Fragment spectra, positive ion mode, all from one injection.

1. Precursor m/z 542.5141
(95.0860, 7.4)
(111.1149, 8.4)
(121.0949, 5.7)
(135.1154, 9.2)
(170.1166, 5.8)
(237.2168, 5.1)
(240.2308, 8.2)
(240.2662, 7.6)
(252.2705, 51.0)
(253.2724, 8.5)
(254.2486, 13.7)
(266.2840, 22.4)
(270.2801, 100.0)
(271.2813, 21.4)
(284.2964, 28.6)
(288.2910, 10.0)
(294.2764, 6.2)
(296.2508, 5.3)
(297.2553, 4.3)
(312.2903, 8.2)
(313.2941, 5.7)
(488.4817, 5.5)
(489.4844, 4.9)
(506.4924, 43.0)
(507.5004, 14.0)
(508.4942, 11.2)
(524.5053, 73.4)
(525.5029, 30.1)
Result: Composition C33H68NO4+; not identified further. A better scan would help confirm this. Observed at 588 s.

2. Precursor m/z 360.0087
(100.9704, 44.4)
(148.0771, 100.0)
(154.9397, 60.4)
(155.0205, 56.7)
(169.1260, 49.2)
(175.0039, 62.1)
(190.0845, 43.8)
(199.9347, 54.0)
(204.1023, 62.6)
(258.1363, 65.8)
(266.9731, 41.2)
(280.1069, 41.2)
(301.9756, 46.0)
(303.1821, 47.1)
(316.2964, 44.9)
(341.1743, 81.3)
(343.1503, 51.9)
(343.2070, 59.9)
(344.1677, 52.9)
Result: Ion formula probably C13H11N3NaO4S2+. A better scan would help confirm this. Observed at 376 s.

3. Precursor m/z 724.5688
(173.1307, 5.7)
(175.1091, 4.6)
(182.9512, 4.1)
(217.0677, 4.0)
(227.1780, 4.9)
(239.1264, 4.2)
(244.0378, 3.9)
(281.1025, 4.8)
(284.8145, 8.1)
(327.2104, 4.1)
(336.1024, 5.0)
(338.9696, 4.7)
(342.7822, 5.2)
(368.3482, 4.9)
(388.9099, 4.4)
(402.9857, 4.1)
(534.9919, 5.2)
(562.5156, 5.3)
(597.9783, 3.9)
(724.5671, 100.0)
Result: Composition C40H79NNaO8+; not identified further. Another ion of the same compound would help confirm this. Observed at 592 s.

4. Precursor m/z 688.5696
(80.9478, 3.7)
(112.1161, 3.4)
(184.8840, 5.8)
(189.1004, 3.4)
(190.9061, 8.5)
(191.9018, 3.3)
(225.2107, 3.2)
(239.2315, 3.8)
(252.2718, 3.5)
(254.2853, 4.1)
(256.2628, 5.5) C16H34NO+
(270.2368, 3.2)
(270.2784, 16.8) C17H36NO+
(284.2921, 8.3)
(288.2939, 8.3)
(301.3018, 4.3)
(302.9857, 3.6)
(320.8284, 3.6)
(378.2225, 3.1)
(392.8897, 4.0)
(490.5070, 6.8)
(491.4773, 3.8)
(508.5096, 100.0) C33H66NO2+
(509.5130, 23.4)
(510.5055, 3.5)
(511.5227, 6.5) C37H67+
(526.5165, 26.2) C33H68NO3+
(527.5195, 11.2)
Result: Ion C39H78NO8+, likely [M+H]+ of C39H77NO8; structure open. Confidence 0.76. Observed at 575 s.

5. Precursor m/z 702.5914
(95.0842, 2.0)
(184.8863, 2.5)
(241.2803, 2.1)
(242.2497, 2.9)
(254.2902, 2.2)
(255.2603, 2.0)
(256.2652, 5.7)
(257.2650, 5.0)
(266.2839, 14.3) C18H36N+
(267.2881, 6.0)
(280.2978, 5.4)
(284.2946, 37.8) C18H38NO+
(285.2904, 3.6)
(286.3036, 2.6)
(302.3051, 11.0) C18H40NO2+
(312.3480, 2.0)
(349.2866, 2.1)
(356.0675, 3.2)
(359.0391, 2.7)
(371.1596, 2.6)
(504.5143, 3.9)
(505.5006, 2.0)
(522.5247, 100.0) C34H68NO2+
(523.5262, 29.1)
(524.5352, 2.8)
(540.5325, 26.0) C34H70NO3+
(541.5422, 10.2)
(542.5374, 2.3)
Result: Tentatively the lipid HexCer 34:0;O2 (C40H79NO8, [M+H]+). Confidence 0.62. Observed at 590 s.

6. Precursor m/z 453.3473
(81.0712, 3.9)
(91.0536, 4.0)
(93.0698, 3.0)
(95.0851, 11.3) C7H11+
(117.0717, 3.3)
(119.0882, 4.2)
(120.0915, 3.4)
(123.1175, 4.3) C9H15+
(131.1007, 2.7)
(135.0809, 6.5) C9H11O+
(137.1380, 4.8)
(159.1178, 3.9)
(160.1069, 3.7)
(175.1220, 100.0) C11H15N2+
(176.1284, 13.8)
(189.1052, 2.8)
(190.9552, 3.0)
(191.1483, 4.1)
(197.1409, 3.3)
(201.1676, 4.0)
(227.1786, 4.4) C17H23+
(229.1622, 3.5)
(233.1884, 3.0)
(273.9165, 2.8)
(279.2287, 7.0)
(304.1874, 3.3)
(305.1097, 3.1)
(408.3013, 3.4)
Result: Ion formula probably C29H45N2O2+. Confidence 0.55. Observed at 369 s.

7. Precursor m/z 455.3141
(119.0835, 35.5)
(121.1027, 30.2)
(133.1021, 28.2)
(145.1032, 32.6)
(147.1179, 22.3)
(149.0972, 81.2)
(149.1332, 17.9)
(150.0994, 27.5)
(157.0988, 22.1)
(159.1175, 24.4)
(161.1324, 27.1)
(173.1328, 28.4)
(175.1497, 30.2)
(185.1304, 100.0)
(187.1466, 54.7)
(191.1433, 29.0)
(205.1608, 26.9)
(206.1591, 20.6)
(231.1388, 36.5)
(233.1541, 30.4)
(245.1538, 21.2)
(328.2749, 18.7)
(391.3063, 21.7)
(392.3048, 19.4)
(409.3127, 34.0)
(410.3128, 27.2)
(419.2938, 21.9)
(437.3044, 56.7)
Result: Composition C29H43O4+; not identified further. A better scan would help confirm this. Observed at 400 s.

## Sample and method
Source: Mus musculus
Instrument: impact
Study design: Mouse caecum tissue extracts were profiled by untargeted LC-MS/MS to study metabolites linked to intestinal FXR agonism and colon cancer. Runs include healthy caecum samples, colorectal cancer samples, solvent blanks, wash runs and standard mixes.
Sample: method: C18 RP-UHPLC, Bruker Maxis Impact, positive ESI; health: healthy; extract: methanol-water (1:1); material: caecum tissue
Project: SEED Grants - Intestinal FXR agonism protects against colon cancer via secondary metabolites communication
